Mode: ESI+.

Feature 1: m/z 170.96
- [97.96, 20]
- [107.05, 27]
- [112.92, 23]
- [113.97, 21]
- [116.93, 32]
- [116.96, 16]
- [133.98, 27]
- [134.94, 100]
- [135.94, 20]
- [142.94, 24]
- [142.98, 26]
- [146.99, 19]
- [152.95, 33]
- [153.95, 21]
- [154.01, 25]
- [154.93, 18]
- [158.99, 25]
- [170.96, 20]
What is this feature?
Reads as inorganic or metal-containing ion. RT 2.8 min.

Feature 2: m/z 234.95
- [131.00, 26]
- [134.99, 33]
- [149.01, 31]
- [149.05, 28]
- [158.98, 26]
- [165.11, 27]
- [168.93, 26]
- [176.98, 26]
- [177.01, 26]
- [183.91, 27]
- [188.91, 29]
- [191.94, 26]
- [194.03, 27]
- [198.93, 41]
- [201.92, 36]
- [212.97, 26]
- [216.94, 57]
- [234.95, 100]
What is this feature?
Reads as inorganic or metal-containing ion. RT 3.0 min.

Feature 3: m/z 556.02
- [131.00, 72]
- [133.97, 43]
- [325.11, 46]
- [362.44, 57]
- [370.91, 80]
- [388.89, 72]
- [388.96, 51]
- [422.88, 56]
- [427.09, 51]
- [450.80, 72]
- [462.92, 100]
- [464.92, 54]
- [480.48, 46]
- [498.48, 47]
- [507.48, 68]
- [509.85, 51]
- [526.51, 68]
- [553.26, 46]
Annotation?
Reads as inorganic or metal-containing ion. RT 3.3 min.

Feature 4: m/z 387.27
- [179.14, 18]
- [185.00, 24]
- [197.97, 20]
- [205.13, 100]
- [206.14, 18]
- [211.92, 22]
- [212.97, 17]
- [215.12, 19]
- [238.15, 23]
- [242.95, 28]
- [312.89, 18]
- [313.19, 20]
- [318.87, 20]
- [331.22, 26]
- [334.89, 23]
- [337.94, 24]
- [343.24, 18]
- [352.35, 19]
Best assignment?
Tentative composition C20H36N4NaO2+. A better scan would help confirm this. RT 3.5 min.

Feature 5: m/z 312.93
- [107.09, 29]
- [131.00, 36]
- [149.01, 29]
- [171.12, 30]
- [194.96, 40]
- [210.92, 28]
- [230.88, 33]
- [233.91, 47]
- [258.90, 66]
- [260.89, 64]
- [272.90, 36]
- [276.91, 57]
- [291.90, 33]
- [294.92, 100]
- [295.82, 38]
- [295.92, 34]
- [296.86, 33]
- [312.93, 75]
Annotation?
Reads as inorganic or metal-containing ion. RT 4.0 min.

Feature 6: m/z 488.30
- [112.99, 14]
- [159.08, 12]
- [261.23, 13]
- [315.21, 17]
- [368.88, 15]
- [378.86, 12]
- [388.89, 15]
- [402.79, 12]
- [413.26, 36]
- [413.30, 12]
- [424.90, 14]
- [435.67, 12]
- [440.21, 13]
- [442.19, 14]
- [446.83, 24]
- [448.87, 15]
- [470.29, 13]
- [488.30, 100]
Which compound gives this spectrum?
Tentative composition C26H43NNaO6+. Another ion of the same compound would help confirm this. RT 4.3 min.

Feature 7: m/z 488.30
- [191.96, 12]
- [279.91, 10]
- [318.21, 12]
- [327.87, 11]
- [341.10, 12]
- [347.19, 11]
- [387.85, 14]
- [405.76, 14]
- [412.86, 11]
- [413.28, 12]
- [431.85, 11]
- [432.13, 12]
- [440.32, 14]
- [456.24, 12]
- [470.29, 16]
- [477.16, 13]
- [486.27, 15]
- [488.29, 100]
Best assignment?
Tentative composition C26H43NNaO6+. Another ion of the same compound would help confirm this. RT 4.3 min.

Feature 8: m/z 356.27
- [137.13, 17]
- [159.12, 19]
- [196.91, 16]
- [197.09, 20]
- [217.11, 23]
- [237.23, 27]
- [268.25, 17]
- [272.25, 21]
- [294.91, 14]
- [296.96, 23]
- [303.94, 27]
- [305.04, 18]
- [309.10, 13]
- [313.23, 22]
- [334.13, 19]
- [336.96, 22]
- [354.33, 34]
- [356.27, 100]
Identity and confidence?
Tentative composition C18H39NNaO4+. Another ion of the same compound would help confirm this. RT 4.6 min.

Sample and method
Species named by the depositors: Bryozoan and Tunicates
Instrument: maXis
Preparation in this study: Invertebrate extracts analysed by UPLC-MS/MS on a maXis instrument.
Study design: Extracts of bryozoan and tunicate invertebrates from a reef were profiled by UPLC-MS/MS for molecular networking.
Method: UPLC-MS/MS, maXis
Material: invertebrate extract (bryozoan or tunicate)
Project: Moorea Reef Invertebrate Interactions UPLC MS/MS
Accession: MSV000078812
